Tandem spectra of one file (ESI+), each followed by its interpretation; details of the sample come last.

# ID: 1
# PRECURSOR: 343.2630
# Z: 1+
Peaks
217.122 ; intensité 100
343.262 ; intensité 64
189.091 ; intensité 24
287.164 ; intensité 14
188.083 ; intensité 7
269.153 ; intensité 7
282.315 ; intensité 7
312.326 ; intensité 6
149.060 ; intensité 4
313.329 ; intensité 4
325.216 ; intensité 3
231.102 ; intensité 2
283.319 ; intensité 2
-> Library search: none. Candidate ion formulas, none certain: C23H35O2+ (score 0.57, explains 52%). Assuming C23H35O2+: fragments: 217.122 C14H17O2+, 189.091 C12H13O2+, 149.060 C9H9O2+. RT 1530 s.

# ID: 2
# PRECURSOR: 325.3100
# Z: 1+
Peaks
109.101 ; intensité 100 = C8H13+
95.086 ; intensité 96 = C7H11+
282.315 ; intensité 80
123.117 ; intensité 78 = C9H15+
97.101 ; intensité 71 = C7H13+
306.298 ; intensité 60
163.111 ; intensité 50
111.117 ; intensité 45 = C8H15+
137.132 ; intensité 35 = C10H17+
283.319 ; intensité 33
121.101 ; intensité 29 = C9H13+
135.080 ; intensité 25
135.117 ; intensité 25 = C10H15+
307.302 ; intensité 23
151.148 ; intensité 20 = C11H19+
107.085 ; intensité 20 = C8H11+
255.138 ; intensité 20
149.132 ; intensité 20 = C11H17+
99.081 ; intensité 17 = C6H11O+
149.059 ; intensité 15
177.163 ; intensité 15 = C13H21+
213.145 ; intensité 14
165.164 ; intensité 14 = C12H21+
149.096 ; intensité 14
163.148 ; intensité 13 = C12H19+
289.288 ; intensité 12 = C21H37+ loss of 2 H2O
113.096 ; intensité 12 = C7H13O+
111.080 ; intensité 10 = C7H11O+
179.178 ; intensité 9 = C13H23+
241.159 ; intensité 9
125.133 ; intensité 9 = C9H17+
93.070 ; intensité 9 = C7H9+
191.179 ; intensité 8
139.112 ; intensité 8 = C9H15O+
97.065 ; intensité 8 = C6H9O+
307.201 ; intensité 8
-> Likely formula C21H40O2 ([M+H]+, ion C21H41O2+). Estimated probability 0.86. RT 1536 s.

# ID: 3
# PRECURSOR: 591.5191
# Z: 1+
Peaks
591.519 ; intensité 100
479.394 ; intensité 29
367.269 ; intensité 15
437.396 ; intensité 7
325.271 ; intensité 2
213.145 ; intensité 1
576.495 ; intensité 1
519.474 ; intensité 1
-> Likely inorganic or metal-containing ion. This scan alone may not settle the call. Estimated probability 0.78. RT 1539 s.

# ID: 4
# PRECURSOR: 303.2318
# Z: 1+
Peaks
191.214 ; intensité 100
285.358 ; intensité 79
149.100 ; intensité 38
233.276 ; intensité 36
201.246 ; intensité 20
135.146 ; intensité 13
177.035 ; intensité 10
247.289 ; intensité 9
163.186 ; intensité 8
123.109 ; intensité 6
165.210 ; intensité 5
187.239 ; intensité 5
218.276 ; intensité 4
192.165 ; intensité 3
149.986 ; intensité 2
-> Composition C20H31O2+; not identified further. This scan alone may not settle the call. Much of the strong signal is not assigned to this ion. RT 1514 s.

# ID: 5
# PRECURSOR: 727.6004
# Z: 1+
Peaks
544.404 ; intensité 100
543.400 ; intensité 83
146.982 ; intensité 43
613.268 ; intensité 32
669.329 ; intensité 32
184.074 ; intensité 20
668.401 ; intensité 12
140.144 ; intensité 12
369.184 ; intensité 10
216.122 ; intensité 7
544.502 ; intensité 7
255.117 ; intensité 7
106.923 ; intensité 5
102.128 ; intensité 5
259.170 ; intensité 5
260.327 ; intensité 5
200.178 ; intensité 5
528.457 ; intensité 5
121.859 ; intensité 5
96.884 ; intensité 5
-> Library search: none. No confident formula. Fragments with one fitting formula: 140.144 C9H18N+, 102.128 C6H16N+. RT 1566 s.

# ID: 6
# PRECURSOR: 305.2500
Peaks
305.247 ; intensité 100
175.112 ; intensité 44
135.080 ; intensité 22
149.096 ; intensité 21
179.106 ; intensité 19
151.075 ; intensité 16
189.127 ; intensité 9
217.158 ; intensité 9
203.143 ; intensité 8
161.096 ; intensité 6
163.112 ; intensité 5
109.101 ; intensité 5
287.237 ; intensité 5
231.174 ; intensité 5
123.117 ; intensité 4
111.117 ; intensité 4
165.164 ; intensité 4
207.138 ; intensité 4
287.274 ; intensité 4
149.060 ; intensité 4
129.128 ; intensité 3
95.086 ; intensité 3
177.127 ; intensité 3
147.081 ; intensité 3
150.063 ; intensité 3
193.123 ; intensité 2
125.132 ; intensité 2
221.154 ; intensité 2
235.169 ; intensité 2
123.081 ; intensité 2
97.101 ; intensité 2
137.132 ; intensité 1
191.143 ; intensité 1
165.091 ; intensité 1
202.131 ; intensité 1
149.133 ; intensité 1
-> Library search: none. No confident formula. Fragments with one fitting formula: 95.086 C7H11+. RT 1523 s.

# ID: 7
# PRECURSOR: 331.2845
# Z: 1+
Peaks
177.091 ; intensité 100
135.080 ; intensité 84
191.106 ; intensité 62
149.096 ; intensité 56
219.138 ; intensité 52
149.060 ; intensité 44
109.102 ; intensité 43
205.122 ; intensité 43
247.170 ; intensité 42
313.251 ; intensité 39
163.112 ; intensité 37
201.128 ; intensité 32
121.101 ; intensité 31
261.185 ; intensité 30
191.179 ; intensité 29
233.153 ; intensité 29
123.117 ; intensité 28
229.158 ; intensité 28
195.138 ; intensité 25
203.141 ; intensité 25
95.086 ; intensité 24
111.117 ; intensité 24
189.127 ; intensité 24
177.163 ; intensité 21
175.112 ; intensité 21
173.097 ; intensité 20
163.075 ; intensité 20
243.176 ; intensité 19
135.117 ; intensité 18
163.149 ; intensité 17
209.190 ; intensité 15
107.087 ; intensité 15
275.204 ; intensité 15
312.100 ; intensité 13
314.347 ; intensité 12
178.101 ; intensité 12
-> Likely formula C19H38O4 ([M+H]+, ion C19H39O4+). RT 1548 s.

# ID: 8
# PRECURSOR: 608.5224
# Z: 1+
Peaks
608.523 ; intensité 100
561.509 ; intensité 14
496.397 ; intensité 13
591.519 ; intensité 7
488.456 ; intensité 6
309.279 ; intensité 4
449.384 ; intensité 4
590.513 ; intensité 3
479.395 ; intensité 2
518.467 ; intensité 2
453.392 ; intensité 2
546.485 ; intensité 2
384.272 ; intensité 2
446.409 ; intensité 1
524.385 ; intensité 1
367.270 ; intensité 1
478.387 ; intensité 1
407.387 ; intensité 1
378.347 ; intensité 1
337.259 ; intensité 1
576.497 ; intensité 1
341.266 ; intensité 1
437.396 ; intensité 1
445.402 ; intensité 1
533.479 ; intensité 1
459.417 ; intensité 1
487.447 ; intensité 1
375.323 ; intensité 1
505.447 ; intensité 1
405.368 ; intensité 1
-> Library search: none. Candidate ion formulas, none certain: C37H70NO5+ (score 0.83, explains 97%). Assuming C37H70NO5+: fragment formulas: 590.513 C37H68NO4+, 576.497 C36H66NO4+, 546.485 C35H64NO3+, 496.397 C29H54NO5+, 478.387 C29H52NO4+, 459.417 C31H55O2+, 453.392 C28H53O4+, 445.402 C30H53O2+, 407.387 C27H51O2+, 384.272 C21H38NO5+, 375.323 C25H43O2+, 341.266 C20H37O4+, 309.279 C20H37O2+. Mass differences fit H2O to 590.513. RT 1557 s.

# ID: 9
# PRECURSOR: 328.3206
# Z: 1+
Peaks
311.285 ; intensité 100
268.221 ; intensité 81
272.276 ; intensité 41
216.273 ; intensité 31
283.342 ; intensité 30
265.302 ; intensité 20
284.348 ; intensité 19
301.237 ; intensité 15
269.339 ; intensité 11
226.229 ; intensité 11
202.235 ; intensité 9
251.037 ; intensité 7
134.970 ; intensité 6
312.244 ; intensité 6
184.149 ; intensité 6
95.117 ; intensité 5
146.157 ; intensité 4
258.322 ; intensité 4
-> Composition C20H42NO2+; not identified further. Much of the strong signal is not assigned to this ion. RT 1533 s.

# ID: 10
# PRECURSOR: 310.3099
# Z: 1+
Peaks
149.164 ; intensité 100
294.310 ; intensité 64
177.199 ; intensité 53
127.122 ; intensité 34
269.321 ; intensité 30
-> Tentative composition C20H40NO+. Much of the strong signal is not assigned to this ion. RT 1518 s.

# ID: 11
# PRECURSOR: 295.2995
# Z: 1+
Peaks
295.298 ; intensité 100 = C20H39O+ (precursor)
123.117 ; intensité 24 = C9H15+
109.101 ; intensité 23 = C8H13+
95.086 ; intensité 21 = C7H11+
97.101 ; intensité 15 = C7H13+
151.148 ; intensité 12 = C11H19+
238.217 ; intensité 11
137.132 ; intensité 11 = C10H17+
111.117 ; intensité 11 = C8H15+
182.190 ; intensité 9
253.122 ; intensité 9
277.252 ; intensité 7
113.096 ; intensité 6 = C7H13O+
165.164 ; intensité 6 = C12H21+
99.080 ; intensité 6 = C6H11O+
196.169 ; intensité 5
239.200 ; intensité 5
127.112 ; intensité 4 = C8H15O+
140.143 ; intensité 4
239.106 ; intensité 4
127.075 ; intensité 4
121.101 ; intensité 4 = C9H13+
277.288 ; intensité 4 = C20H37+ loss of H2O
100.112 ; intensité 3
193.195 ; intensité 3 = C14H25+
137.096 ; intensité 3
125.133 ; intensité 3 = C9H17+
139.111 ; intensité 3 = C9H15O+
179.179 ; intensité 3 = C13H23+
249.257 ; intensité 3 = C18H33+ loss of C2H6O
278.248 ; intensité 3
151.111 ; intensité 3
109.065 ; intensité 2
179.143 ; intensité 2
141.127 ; intensité 2 = C9H17O+
193.159 ; intensité 2
-> Tentative composition C20H39O+. Estimated probability 0.90. RT 1531 s.

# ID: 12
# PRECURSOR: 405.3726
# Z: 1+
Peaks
405.373 ; intensité 100 = C27H49O2+ (precursor)
137.096 ; intensité 31 = C9H13O+
109.101 ; intensité 23 = C8H13+
123.117 ; intensité 18 = C9H15+
139.112 ; intensité 18 = C9H15O+
121.101 ; intensité 11 = C9H13+
95.086 ; intensité 10 = C7H11+
140.143 ; intensité 10
137.132 ; intensité 10 = C10H17+
111.117 ; intensité 9 = C8H15+
387.362 ; intensité 9 = C27H47O+ loss of H2O
179.143 ; intensité 9 = C12H19O+
151.112 ; intensité 8 = C10H15O+
97.101 ; intensité 8 = C7H13+
151.148 ; intensité 7 = C11H19+
277.252 ; intensité 7 = C19H33O+
149.132 ; intensité 7 = C11H17+
163.148 ; intensité 7 = C12H19+
235.206 ; intensité 7 = C16H27O+
135.117 ; intensité 7 = C10H15+
263.237 ; intensité 6 = C18H31O+
193.158 ; intensité 6 = C13H21O+
319.299 ; intensité 6 = C22H39O+ loss of C5H10O
177.164 ; intensité 5 = C13H21+
111.081 ; intensité 5 = C7H11O+
177.127 ; intensité 5 = C12H17O+
221.190 ; intensité 4 = C15H25O+
219.174 ; intensité 4 = C15H23O+
345.315 ; intensité 4 = C24H41O+ loss of C3H8O
191.179 ; intensité 4 = C14H23+
165.127 ; intensité 4 = C11H17O+
261.221 ; intensité 4 = C18H29O+
107.086 ; intensité 4 = C8H11+
207.174 ; intensité 3 = C14H23O+
249.221 ; intensité 3 = C17H29O+
125.096 ; intensité 3 = C8H13O+
-> Tentative composition C27H49O2+. Estimated probability 0.80. RT 1560 s.

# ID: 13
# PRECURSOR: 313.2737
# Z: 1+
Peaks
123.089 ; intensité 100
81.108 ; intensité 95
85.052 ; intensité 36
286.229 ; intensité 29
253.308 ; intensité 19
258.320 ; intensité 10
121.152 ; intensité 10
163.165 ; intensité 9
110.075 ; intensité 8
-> Composition C19H37O3+; not identified further. This scan alone may not settle the call. Much of the strong signal is not assigned to this ion. RT 1546 s.

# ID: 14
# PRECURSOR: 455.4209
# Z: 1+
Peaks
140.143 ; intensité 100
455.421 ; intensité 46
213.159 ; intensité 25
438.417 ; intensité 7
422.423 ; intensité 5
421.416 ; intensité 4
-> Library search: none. Candidate ion formulas, none certain: C27H55N2O3+ (score 0.26, explains 100%). Fragments with one fitting formula: 140.143 C9H18N+. RT 1510 s.

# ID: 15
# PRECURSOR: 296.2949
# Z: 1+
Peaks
296.294 ; intensité 100 = C19H38NO+ (precursor)
97.101 ; intensité 93 = C7H13+
111.117 ; intensité 63 = C8H15+
98.104 ; intensité 39
112.121 ; intensité 27
199.188 ; intensité 27
213.204 ; intensité 26
241.236 ; intensité 25
125.133 ; intensité 23 = C9H17+
123.116 ; intensité 22 = C9H15+
95.086 ; intensité 22 = C7H11+
227.221 ; intensité 21
142.122 ; intensité 21 = C8H16NO+
109.101 ; intensité 20 = C8H13+
114.091 ; intensité 19 = C6H12NO+
279.267 ; intensité 18 = C19H35O+ loss of NH3
170.155 ; intensité 17 = C10H20NO+
143.126 ; intensité 17
128.107 ; intensité 17 = C7H14NO+
185.173 ; intensité 15
157.141 ; intensité 15
137.131 ; intensité 14
111.081 ; intensité 14 = C7H11O+
156.139 ; intensité 13 = C9H18NO+
255.251 ; intensité 13
241.159 ; intensité 13
147.080 ; intensité 13
135.116 ; intensité 12 = C10H15+
279.228 ; intensité 11
184.169 ; intensité 11 = C11H22NO+
153.125 ; intensité 11
171.158 ; intensité 11
149.132 ; intensité 11 = C11H17+
226.217 ; intensité 10 = C14H28NO+ loss of C5H10
261.262 ; intensité 9
240.120 ; intensité 9
-> Tentative composition C19H38NO+. Estimated probability 0.61. RT 1561 s.

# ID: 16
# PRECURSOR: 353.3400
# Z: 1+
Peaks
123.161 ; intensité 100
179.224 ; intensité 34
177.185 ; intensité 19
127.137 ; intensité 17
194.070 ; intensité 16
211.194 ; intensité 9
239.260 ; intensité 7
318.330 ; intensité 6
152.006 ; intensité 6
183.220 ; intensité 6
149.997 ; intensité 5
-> Composition C23H45O2+; not identified further. This scan alone may not settle the call. Much of the strong signal is not assigned to this ion. RT 1534 s.

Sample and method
Source: Homo sapiens
MS platform: LTQ Orbitrap Velos
Sample: method: lipidomics LC-MS/MS positive mode, HSS T3 column, LTQ Orbitrap Velos; time: 12 h; treatment: mock infection; material: primary human airway epithelial cells
Title: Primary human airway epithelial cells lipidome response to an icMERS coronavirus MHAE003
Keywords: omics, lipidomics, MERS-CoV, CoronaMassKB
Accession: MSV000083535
